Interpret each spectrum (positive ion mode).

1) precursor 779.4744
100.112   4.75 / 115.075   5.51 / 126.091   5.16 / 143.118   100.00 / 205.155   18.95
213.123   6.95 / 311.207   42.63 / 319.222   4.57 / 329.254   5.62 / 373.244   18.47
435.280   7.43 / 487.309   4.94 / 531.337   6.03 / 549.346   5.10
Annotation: Small ions: 143.118 C7H15N2O+, 126.091 C7H12NO+, 115.075 C6H11O2+. Elutes at 252 s.

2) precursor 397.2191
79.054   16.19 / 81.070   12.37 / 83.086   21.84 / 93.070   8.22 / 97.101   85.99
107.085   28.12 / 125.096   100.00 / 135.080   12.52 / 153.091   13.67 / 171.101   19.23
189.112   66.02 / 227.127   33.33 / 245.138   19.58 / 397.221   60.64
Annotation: Ion formula probably C19H34NaO7+. This ion alone may not settle the call. (p = 0.74). Elutes at 257 s.

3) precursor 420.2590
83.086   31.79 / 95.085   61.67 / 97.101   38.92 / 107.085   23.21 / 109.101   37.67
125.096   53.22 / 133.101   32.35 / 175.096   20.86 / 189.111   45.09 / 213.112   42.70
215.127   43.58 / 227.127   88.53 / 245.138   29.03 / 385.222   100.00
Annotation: Mass differences fit H2O + NH3 to 385.222. Main product ions: 385.222 C20H33O7+, 227.127 C12H19O4+, 215.127 C11H19O4+, 213.112 C11H17O4+, 189.111 C9H17O4+, 95.085 C7H11+. Ion formula probably C20H38NO8+. Elutes at 266 s.

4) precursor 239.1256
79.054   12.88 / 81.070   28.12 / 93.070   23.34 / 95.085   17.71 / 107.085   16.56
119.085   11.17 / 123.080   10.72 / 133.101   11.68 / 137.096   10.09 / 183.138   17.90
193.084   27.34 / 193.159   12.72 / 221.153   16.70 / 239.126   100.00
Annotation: Mass differences fit C2H6O to 193.084. Ion formula probably C11H20NaO4+. This ion alone may not settle the call. (p = 0.86). Elutes at 251 s.

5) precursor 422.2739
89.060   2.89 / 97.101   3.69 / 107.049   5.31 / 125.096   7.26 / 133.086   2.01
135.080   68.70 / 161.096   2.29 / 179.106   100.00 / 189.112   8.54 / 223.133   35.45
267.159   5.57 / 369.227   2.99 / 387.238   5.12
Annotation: Ion C20H40NO8+, likely [M+NH4]+ of C20H36O8; structure open. This scan alone may not settle the call. (p = 0.90). Elutes at 268 s.

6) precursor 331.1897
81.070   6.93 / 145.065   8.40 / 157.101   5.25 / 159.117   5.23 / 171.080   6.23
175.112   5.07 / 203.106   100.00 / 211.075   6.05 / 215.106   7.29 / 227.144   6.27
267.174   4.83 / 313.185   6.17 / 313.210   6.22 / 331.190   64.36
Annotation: Fragments: 215.106 C14H15O2+, 203.106 C13H15O2+, 145.065 C10H9O+, 81.070 C6H9+. Tentatively 15-Hydroxy-7-oxodehydroabietic acid, CC(C)(O)c1ccc2c(c1)C(=O)CC1C(C)(C(=O)O)CCCC21C or a related isomer (C20H26O4, [M+H]+). (p = 0.56). Elutes at 261 s.
Structure candidates for C20H26O4 [M+H]+, most likely first: 0.40 15-Hydroxy-7-oxodehydroabietic acid, CC(C)(O)c1ccc2c(c1)C(=O)CC1C(C)(C(=O)O)CCCC21C; 0.60 other

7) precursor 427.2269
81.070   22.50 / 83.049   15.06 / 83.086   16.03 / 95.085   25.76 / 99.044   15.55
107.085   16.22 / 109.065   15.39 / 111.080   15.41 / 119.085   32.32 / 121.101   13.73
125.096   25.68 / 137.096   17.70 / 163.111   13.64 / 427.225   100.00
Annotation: Candidate ion formulas, none certain: C29H31O3+ 0.69; C17H35N2O10+ 0.10. Under C29H31O3+: fragment formulas: 137.096 C9H13O+, 119.085 C9H11+, 107.085 C8H11+, 95.085 C7H11+, 83.086 C6H11+, 81.070 C6H9+. Elutes at 257 s.

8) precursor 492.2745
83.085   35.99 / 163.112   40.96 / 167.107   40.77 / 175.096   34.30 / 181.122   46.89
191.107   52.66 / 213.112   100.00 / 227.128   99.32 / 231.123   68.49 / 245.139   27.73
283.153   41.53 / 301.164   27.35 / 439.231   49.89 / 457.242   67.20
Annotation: Candidate ion formulas, none certain: C30H38NO5+ 0.53. Under C30H38NO5+: main product ions: 231.123 C11H19O5+, 227.128 C12H19O4+, 213.112 C11H17O4+, 191.107 C12H15O2+. Elutes at 250 s.

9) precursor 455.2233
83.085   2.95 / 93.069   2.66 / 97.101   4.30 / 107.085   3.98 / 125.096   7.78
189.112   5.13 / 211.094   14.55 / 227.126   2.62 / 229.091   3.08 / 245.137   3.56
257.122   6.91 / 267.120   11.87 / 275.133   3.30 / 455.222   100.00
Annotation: Main product ions: 267.120 C12H20NaO5+, 257.122 C9H21O8+, 211.094 C9H16NaO4+, 189.112 C9H17O4+. Ion formula probably C21H36NaO9+. Elutes at 259 s.

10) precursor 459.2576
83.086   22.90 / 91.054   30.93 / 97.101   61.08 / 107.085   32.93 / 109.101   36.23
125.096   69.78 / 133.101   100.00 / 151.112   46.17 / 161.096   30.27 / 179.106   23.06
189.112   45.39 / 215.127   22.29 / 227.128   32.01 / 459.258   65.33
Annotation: Main product ions: 151.112 C10H15O+, 133.101 C10H13+, 97.101 C7H13+. Ion formula probably C23H39O9+. (p = 0.83). Elutes at 252 s.

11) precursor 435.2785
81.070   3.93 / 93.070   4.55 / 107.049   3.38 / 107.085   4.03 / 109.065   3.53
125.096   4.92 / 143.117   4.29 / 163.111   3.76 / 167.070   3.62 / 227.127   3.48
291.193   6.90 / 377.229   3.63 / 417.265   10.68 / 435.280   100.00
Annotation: Small ions: 107.085 C8H11+, 93.070 C7H9+, 81.070 C6H9+. Elutes at 251 s.

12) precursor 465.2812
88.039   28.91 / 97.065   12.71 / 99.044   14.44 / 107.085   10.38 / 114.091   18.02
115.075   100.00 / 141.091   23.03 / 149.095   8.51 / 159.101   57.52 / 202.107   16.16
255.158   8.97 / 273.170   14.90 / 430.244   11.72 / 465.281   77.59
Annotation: Mass differences fit H2O + NH3 to 430.244. Small ions: 159.101 C8H15O3+, 115.075 C6H11O2+, 88.039 C3H6NO2+. Elutes at 264 s.

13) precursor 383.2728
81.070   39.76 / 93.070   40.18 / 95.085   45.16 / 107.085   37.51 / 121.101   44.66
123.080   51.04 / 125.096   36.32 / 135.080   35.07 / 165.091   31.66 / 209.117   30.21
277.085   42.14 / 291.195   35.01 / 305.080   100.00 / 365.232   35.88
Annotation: Small ions: 121.101 C9H13+, 95.085 C7H11+, 93.070 C7H9+. Elutes at 255 s.

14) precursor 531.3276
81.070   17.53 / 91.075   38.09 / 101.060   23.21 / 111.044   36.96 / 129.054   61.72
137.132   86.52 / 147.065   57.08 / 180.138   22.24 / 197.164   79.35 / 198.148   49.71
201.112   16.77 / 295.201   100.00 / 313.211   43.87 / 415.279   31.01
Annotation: Main product ions: 295.201 C16H27N2O3+, 197.164 C11H21N2O+, 137.132 C10H17+. Ion formula probably C26H47N2O9+. (p = 0.56). Elutes at 268 s.

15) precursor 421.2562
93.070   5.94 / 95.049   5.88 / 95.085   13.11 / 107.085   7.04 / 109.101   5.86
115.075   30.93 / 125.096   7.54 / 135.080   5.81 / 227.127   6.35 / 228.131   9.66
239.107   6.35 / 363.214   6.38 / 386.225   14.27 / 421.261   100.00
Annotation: Small ions: 115.075 C6H11O2+, 107.085 C8H11+, 95.085 C7H11+. Elutes at 263 s.

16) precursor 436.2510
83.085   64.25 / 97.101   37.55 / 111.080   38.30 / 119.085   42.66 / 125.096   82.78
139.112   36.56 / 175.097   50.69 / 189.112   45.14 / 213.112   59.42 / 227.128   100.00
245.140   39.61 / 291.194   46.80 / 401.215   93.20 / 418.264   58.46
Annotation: Mass differences fit H2O + NH3 to 401.215. Fragments: 227.128 C12H19O4+, 213.112 C11H17O4+, 83.085 C6H11+. Ion formula probably C20H38NO9+. Elutes at 249 s.

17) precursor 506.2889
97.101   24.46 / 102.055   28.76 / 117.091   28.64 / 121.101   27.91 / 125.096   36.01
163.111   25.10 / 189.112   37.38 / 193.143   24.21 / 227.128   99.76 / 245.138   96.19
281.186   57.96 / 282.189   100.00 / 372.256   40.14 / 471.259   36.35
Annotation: Small ions: 121.101 C9H13+, 117.091 C6H13O2+, 102.055 C4H8NO2+. Elutes at 259 s.

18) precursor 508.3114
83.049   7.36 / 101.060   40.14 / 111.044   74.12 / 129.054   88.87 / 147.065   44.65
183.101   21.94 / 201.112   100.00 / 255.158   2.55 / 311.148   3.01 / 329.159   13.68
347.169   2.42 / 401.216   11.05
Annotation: Peaks explained: 201.112 C10H17O4+, 129.054 C6H9O3+, 111.044 C6H7O2+. [M+NH4]+ of C24H42O10, probably O=C(CCCCC(=O)OCCCCOC(=O)CCCCC(=O)OCCCCO)OCCCCO. Likely class: Carboxylic acids and derivatives. (p = 0.78). Elutes at 264 s.
Structure candidates for C24H42O10 [M+NH4]+, most likely first: 0.78 O=C(CCCCC(=O)OCCCCOC(=O)CCCCC(=O)OCCCCO)OCCCCO; 0.22 other

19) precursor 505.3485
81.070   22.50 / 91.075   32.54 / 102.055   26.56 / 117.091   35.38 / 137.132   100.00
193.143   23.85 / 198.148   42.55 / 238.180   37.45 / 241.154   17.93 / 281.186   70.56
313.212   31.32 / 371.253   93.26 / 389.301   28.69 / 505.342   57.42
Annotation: Small ions: 137.132 C10H17+, 117.091 C6H13O2+, 91.075 C4H11O2+. Candidate ion formulas, none certain: C25H49N2O8+ 0.16. Elutes at 265 s.

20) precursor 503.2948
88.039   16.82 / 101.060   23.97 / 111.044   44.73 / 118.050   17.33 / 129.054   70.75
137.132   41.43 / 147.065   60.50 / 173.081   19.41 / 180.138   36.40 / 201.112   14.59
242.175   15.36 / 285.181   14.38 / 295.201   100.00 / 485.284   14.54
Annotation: Mass differences fit H2O to 485.284. Main product ions: 295.201 C16H27N2O3+, 180.138 C11H18NO+, 147.065 C6H11O4+, 137.132 C10H17+, 129.054 C6H9O3+, 111.044 C6H7O2+. Ion C24H43N2O9+, likely [M+H]+ of C24H42N2O9; structure open. (p = 0.71). Elutes at 260 s.

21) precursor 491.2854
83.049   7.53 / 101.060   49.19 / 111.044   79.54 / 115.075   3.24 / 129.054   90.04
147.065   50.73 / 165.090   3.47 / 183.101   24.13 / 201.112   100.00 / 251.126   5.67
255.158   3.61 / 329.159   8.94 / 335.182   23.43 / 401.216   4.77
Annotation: Fragment formulas: 201.112 C10H17O4+, 129.054 C6H9O3+. [M+H]+ of C24H42O10, probably O=C(CCCCC(=O)OCCCCOC(=O)CCCCC(=O)OCCCCO)OCCCCO. Likely class: Carboxylic acids and derivatives. (p = 0.71). Elutes at 265 s.
Structure candidates for C24H42O10 [M+H]+, most likely first: 0.71 O=C(CCCCC(=O)OCCCCOC(=O)CCCCC(=O)OCCCCO)OCCCCO; 0.29 other

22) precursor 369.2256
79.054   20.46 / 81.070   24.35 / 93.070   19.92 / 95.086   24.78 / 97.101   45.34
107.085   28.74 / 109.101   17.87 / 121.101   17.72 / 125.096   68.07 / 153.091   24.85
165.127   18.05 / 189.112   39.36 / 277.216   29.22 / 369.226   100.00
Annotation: Ion C20H33O6+, likely [M+H]+ of C20H32O6; structure open. (p = 0.75). Elutes at 253 s.

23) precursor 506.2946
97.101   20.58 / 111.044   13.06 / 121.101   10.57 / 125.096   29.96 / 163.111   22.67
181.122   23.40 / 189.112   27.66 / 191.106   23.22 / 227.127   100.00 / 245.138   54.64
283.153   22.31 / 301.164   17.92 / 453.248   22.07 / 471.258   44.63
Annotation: Mass differences fit H2O + NH3 to 471.258. Assigned ions: 471.258 C24H39O9+, 245.138 C12H21O5+, 227.127 C12H19O4+. Ion formula probably C24H44NO10+. (p = 0.88). Elutes at 262 s.

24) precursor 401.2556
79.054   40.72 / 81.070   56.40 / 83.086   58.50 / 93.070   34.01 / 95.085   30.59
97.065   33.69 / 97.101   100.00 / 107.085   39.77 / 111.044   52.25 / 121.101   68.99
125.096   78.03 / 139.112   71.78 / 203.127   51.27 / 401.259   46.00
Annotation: Small ions: 139.112 C9H15O+, 121.101 C9H13+, 97.101 C7H13+. Candidate ion formulas, none certain: C20H38N2O4P+ 0.26. Elutes at 266 s.

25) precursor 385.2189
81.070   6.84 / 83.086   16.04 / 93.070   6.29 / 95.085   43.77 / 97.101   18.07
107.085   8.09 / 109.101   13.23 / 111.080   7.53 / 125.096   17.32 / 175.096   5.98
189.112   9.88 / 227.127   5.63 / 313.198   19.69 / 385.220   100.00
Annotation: Small ions: 97.101 C7H13+, 95.085 C7H11+, 83.086 C6H11+. Candidate ion formulas, none certain: C24H33O2S+ 0.26; C18H34NaO7+ 0.09. Elutes at 266 s.

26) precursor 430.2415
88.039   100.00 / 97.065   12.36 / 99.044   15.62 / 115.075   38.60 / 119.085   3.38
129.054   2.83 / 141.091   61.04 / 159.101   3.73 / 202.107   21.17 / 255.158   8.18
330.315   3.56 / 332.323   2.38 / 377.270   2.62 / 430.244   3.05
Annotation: Ion formula probably C19H37NNaO8+. This ion alone may not settle the call. (p = 0.54). Elutes at 264 s.

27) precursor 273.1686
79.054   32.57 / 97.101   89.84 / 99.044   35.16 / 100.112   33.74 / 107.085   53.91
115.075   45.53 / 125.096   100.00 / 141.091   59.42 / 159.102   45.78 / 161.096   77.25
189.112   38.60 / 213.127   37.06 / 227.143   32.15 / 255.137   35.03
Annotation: Ion formula probably C14H25O5+. This scan alone may not settle the call. (p = 0.74). Elutes at 256 s.

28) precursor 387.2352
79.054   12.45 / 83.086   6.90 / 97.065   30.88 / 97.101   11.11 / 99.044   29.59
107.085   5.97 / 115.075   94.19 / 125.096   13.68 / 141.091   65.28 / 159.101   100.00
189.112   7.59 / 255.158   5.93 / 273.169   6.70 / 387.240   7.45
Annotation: Assigned ions: 159.101 C8H15O3+, 141.091 C8H13O2+, 115.075 C6H11O2+, 99.044 C5H7O2+, 97.065 C6H9O+, 79.054 C6H7+. Ion formula probably C20H35O7+. (p = 0.84). Elutes at 253 s.

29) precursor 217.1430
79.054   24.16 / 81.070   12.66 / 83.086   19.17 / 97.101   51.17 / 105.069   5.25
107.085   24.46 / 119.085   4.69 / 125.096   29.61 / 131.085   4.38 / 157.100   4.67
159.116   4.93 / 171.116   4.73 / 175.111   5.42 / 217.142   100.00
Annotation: Fragments: 107.085 C8H11+, 97.101 C7H13+. Tentatively the lipid MG 8:0;O (C11H22O5, [M+H-H2O]+). (p = 0.71). Elutes at 250 s.

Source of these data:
Organism listed for the study: Homo sapiens
Mass spectrometer: Q Exactive
Preparation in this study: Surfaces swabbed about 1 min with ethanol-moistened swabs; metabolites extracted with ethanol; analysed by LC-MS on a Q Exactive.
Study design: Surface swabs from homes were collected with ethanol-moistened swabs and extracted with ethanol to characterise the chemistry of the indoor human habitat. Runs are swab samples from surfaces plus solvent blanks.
Material: surface swab
Setting: house
Extract: ethanol
Data set: Homechem LCMS data
MassIVE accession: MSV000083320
